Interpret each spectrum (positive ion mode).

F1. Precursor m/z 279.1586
149.023 / 100 (C8H5O3+); 95.085 / 3; 279.155 / 2
Annotation: Tentatively Dibutyl phthalate, CCCCOC(=O)c1ccccc1C(=O)OCCCC or a related isomer (C16H22O4, [M+H]+). Class: Benzene and substituted derivatives. Estimated probability 0.51. Eluted at 9.4 min.
Possible structures for C16H22O4 [M+H]+ (probability): Dibutyl phthalate, CCCCOC(=O)c1ccccc1C(=O)OCCCC (0.51); Diisobutyl phthalate, CC(C)COC(=O)c1ccccc1C(=O)OCC(C)C (0.07); MEHP, CCCCC(CC)COC(=O)c1ccccc1C(=O)O (0.05); not listed (0.37)

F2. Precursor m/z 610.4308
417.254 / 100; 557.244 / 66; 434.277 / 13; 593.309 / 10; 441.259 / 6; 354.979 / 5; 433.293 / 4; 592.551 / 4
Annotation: Composition C34H60NO8+; not identified further. A better scan would help confirm this. Some main peaks are unassigned, so the spectrum may be mixed. Eluted at 9.5 min.

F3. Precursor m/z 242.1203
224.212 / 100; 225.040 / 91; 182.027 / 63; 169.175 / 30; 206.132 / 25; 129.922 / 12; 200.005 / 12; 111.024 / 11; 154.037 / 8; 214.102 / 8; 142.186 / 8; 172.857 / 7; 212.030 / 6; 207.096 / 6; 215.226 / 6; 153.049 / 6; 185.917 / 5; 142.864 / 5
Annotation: Ion formula probably C12H20NO2S+. A better scan would help confirm this. Some main peaks are unassigned, so the spectrum may be mixed. Eluted at 9.5 min.

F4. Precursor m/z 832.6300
133.086 / 100 (C6H13O3+); 177.112 / 34 (C8H17O4+); 117.091 / 14 (C6H13O2+); 97.101 / 7 (C7H13+); 131.070 / 7 (C6H11O3+); 184.073 / 6; 221.138 / 6 (C10H21O5+); 111.117 / 5 (C8H15+); 175.096 / 5 (C8H15O4+); 313.310 / 4 (C20H41O2+); 269.284 / 3; 161.117 / 2; 357.336 / 2; 135.102 / 2
Annotation: Tentatively CCCCCCCCCCCCCCCCOCCOCCOCCOCCOCCOCCOCCOCCOCCOCCOCCOCCOCCO or a related isomer (C42H86O14, [M+NH4]+). Class: Organooxygen compounds. Estimated probability 0.56. Eluted at 9.6 min.
Possible structures for C42H86O14 [M+NH4]+ (probability): CCCCCCCCCCCCCCCCOCCOCCOCCOCCOCCOCCOCCOCCOCCOCCOCCOCCOCCO (0.56); not listed (0.44)

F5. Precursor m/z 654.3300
637.306 / 100 (C33H51O8P2+ loss of NH3); 598.223 / 57; 542.161 / 24; 541.158 / 8; 597.220 / 8; 409.063 / 5; 393.086 / 5 (C15H23O8P2+); 329.097 / 5 (C25H13O+); 410.066 / 4; 330.100 / 4; 525.182 / 4; 581.242 / 4
Annotation: Ion formula probably C33H54NO8P2+. The call may need more than this one scan. Estimated probability 0.65. Eluted at 9.6 min.
Possible structures for C33H50O8P2 [M+NH4]+ (probability): CC(C)(C)c1ccc(OP2(=O)OCC3(CO2)COP(=O)(Oc2ccc(C(C)(C)C)cc2C(C)(C)C)OC3)c(C(C)(C)C)c1 (0.34); not listed (0.66)

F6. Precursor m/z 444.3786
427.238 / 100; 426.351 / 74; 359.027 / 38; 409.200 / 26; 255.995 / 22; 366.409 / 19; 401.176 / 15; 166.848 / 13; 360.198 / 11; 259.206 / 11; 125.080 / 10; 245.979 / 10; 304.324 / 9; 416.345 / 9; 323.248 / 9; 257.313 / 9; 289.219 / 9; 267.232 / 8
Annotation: Ion formula probably C24H50N3O4+. A better scan would help confirm this. Some main peaks are unassigned, so the spectrum may be mixed. Eluted at 9.7 min.

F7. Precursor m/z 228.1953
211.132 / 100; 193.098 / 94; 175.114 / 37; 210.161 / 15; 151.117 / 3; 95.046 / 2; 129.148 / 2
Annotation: Ion formula probably C13H26NO2+. Some main peaks are unassigned, so the spectrum may be mixed. Eluted at 9.7 min.

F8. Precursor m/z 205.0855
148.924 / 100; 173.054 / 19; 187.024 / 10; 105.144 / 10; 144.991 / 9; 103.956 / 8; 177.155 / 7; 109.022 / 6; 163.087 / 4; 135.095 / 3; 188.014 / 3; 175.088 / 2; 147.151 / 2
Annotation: Ion formula probably C12H13O3+. A better scan would help confirm this. Some main peaks are unassigned, so the spectrum may be mixed. Eluted at 9.7 min.

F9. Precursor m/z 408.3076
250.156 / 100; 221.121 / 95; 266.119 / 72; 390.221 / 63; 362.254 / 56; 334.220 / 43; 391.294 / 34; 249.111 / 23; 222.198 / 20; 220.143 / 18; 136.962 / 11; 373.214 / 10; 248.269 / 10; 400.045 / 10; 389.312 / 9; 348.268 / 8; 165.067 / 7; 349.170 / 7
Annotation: Ion formula probably C22H43NNaO4+. This ion alone may not settle the call. Some main peaks are unassigned, so the spectrum may be mixed. Eluted at 9.8 min.

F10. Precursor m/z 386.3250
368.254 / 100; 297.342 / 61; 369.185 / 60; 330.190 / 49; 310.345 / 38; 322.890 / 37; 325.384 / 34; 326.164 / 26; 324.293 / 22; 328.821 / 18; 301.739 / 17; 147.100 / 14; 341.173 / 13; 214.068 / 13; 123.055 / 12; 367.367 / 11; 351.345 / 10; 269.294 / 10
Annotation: Ion formula probably C22H44NO4+. Eluted at 9.8 min.

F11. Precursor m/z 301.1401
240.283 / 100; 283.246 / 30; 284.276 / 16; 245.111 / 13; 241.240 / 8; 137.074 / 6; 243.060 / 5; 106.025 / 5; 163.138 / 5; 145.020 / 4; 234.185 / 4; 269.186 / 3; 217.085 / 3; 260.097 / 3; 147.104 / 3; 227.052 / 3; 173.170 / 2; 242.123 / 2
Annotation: Ion formula probably C16H22NaO4+. A better scan would help confirm this. Eluted at 9.9 min.

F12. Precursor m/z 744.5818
133.086 / 100 (C6H13O3+); 177.112 / 29 (C8H17O4+); 561.412 / 26; 117.091 / 12 (C6H13O2+); 97.101 / 9 (C7H13+); 184.073 / 7; 685.400 / 6; 111.117 / 5 (C8H15+); 131.070 / 5 (C6H11O3+); 221.138 / 3; 175.097 / 3; 135.101 / 2; 104.107 / 2; 146.982 / 2
Annotation: Tentatively CCCCCCCCCCCCCCCCOCCOCCOCCOCCOCCOCCOCCOCCOCCOCCOCCO or a related isomer (C38H78O12, [M+NH4]+). Class: Organooxygen compounds. Estimated probability 0.61. Eluted at 9.9 min.
Possible structures for C38H78O12 [M+NH4]+ (probability): CCCCCCCCCCCCCCCCOCCOCCOCCOCCOCCOCCOCCOCCOCCOCCOCCO (0.61); not listed (0.39)

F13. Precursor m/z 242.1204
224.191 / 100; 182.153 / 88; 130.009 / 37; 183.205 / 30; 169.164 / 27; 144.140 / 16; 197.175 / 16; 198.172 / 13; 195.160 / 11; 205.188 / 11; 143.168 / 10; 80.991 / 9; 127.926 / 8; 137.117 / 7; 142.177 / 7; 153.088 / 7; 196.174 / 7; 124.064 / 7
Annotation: Ion formula probably C12H20NO2S+. A better scan would help confirm this. Some main peaks are unassigned, so the spectrum may be mixed. Eluted at 9.9 min.

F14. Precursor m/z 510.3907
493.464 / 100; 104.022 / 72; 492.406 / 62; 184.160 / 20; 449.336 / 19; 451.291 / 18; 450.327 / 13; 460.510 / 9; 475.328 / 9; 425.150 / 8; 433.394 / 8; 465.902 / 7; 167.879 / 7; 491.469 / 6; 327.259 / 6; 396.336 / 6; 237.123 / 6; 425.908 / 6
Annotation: Ion formula probably C26H57NO6P+. A better scan would help confirm this. Some main peaks are unassigned, so the spectrum may be mixed. Eluted at 10.1 min.

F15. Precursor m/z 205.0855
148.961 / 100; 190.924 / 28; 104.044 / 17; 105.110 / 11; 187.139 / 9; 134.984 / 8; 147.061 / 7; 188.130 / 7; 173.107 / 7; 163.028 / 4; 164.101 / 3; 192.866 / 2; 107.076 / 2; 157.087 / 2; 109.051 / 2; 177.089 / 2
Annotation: Composition C12H13O3+; not identified further. A better scan would help confirm this. Some main peaks are unassigned, so the spectrum may be mixed. Eluted at 10.1 min.

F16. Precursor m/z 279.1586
149.023 / 100 (C8H5O3+); 95.085 / 4 (C7H11+); 109.101 / 3; 279.156 / 2 (C16H23O4+ precursor)
Annotation: Tentatively Dibutyl phthalate, CCCCOC(=O)c1ccccc1C(=O)OCCCC or a related isomer (C16H22O4, [M+H]+). Class: Benzene and substituted derivatives. Estimated probability 0.52. Eluted at 10.1 min.
Possible structures for C16H22O4 [M+H]+ (probability): Dibutyl phthalate, CCCCOC(=O)c1ccccc1C(=O)OCCCC (0.52); Diisobutyl phthalate, CC(C)COC(=O)c1ccccc1C(=O)OCC(C)C (0.07); MEHP, CCCCC(CC)COC(=O)c1ccccc1C(=O)O (0.05); not listed (0.36)

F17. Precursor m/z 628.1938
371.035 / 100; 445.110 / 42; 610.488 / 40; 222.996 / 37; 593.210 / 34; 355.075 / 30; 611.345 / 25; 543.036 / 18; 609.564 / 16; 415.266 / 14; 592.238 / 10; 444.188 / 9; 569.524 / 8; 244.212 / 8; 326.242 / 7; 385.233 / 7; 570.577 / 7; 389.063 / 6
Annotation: Reads as siloxane background ion. A better scan would help confirm this. Estimated probability 0.93. Eluted at 10.1 min.

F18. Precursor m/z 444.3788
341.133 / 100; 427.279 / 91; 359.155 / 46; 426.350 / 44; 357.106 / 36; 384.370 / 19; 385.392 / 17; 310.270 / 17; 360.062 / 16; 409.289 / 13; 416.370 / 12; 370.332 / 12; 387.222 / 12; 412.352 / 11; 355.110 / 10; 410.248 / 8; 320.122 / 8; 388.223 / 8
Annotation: Reads as siloxane background ion. A better scan would help confirm this. Estimated probability 0.93. Eluted at 10.2 min.

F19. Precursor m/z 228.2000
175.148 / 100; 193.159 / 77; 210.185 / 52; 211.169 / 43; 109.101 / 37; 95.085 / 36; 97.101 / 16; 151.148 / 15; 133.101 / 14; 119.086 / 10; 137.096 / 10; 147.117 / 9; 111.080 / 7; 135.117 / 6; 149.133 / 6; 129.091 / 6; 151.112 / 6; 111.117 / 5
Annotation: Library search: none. Formula: undetermined. Eluted at 10.2 min.

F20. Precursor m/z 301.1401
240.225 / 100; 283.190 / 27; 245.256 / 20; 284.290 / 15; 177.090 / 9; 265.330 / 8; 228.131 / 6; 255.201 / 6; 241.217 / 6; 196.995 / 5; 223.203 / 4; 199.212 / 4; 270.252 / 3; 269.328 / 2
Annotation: Composition C16H22NaO4+; not identified further. This ion alone may not settle the call. Eluted at 10.3 min.

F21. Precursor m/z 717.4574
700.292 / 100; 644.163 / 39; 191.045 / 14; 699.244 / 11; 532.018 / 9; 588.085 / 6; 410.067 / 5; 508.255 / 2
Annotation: Ion formula probably C42H61N4O6+. A better scan would help confirm this. Some main peaks are unassigned, so the spectrum may be mixed. Eluted at 10.5 min.

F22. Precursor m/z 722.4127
532.270 / 100 (C32H38NO6+); 722.408 / 43 (C42H57N3NaO6+ precursor); 533.246 / 13; 213.110 / 4
Annotation: [M+Na]+ of C42H57N3O6; best candidate, uncertain: Antioxidant TH-1790, Cc1cc(C(C)(C)C)c(O)c(C)c1Cn1c(=O)n(Cc2c(C)cc(C(C)(C)C)c(O)c2C)c(=O)n(Cc2c(C)cc(C(C)(C)C)c(O)c2C)c1=O. Class: Benzene and substituted derivatives. A better scan would help confirm this. Estimated probability 0.53. Eluted at 10.5 min.
Possible structures for C42H57N3O6 [M+Na]+ (probability): Antioxidant TH-1790, Cc1cc(C(C)(C)C)c(O)c(C)c1Cn1c(=O)n(Cc2c(C)cc(C(C)(C)C)c(O)c2C)c(=O)n(Cc2c(C)cc(C(C)(C)C)c(O)c2C)c1=O (0.53); CCc1cc(Cn2c(=O)n(Cc3cc(CC)c(O)c(C(C)(C)C)c3)c(=O)n(Cc3cc(CC)c(O)c(C(C)(C)C)c3)c2=O)cc(C(C)(C)C)c1O (0.03); CC(C)c1cc(Cn2c(=O)n(Cc3cc(C(C)C)c(O)c(C(C)C)c3)c(=O)n(Cc3cc(C(C)C)c(O)c(C(C)C)c3)c2=O)cc(C(C)C)c1O (0.03); not listed (0.41)

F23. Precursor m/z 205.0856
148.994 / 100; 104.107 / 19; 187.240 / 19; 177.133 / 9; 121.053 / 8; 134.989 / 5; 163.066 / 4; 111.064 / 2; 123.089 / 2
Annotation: Ion formula probably C12H13O3+. A better scan would help confirm this. Some main peaks are unassigned, so the spectrum may be mixed. Eluted at 10.7 min.

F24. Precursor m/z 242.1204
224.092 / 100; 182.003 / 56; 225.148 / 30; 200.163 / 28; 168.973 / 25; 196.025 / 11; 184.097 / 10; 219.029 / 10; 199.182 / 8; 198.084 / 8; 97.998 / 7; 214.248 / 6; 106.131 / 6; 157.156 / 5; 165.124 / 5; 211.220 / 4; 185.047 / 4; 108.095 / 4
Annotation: Ion formula probably C12H20NO2S+. A better scan would help confirm this. Some main peaks are unassigned, so the spectrum may be mixed. Eluted at 10.7 min.

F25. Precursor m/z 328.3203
328.321 / 100 (C20H42NO2+ precursor); 311.294 / 87 (C20H39O2+ loss of NH3); 310.310 / 28 (C20H40NO+ loss of H2O); 95.085 / 10 (C7H11+); 109.101 / 7 (C8H13+); 215.071 / 6; 97.101 / 6 (C7H13+); 267.268 / 5 (C18H35O+ loss of C2H7NO); 123.117 / 5 (C9H15+); 111.117 / 4 (C8H15+); 226.887 / 3; 216.074 / 2; 137.132 / 2; 249.258 / 2; 137.024 / 2
Annotation: Likely NAE 18:0, CCCCCCCCCCCCCCCCCC(=O)NCCO or a close isomer (C20H41NO2, [M+H]+). Estimated probability 0.70. Eluted at 10.8 min.
Possible structures for C20H41NO2 [M+H]+ (probability): NAE 18:0, CCCCCCCCCCCCCCCCCC(=O)NCCO (0.70); not listed (0.30)

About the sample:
Sample origin: Homo sapiens
Instrument: LTQ Velos ETD
Preparation in this study: Plasma extracted with MPLEx (chloroform/methanol 2:1); lipids analysed by UPLC CSH column, ESI positive mode, Velos-ETD Orbitrap with HCD/CID fragmentation.
Clinical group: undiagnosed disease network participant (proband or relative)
Material: blood plasma
Method: LC-MS/MS lipidomics, positive mode
Data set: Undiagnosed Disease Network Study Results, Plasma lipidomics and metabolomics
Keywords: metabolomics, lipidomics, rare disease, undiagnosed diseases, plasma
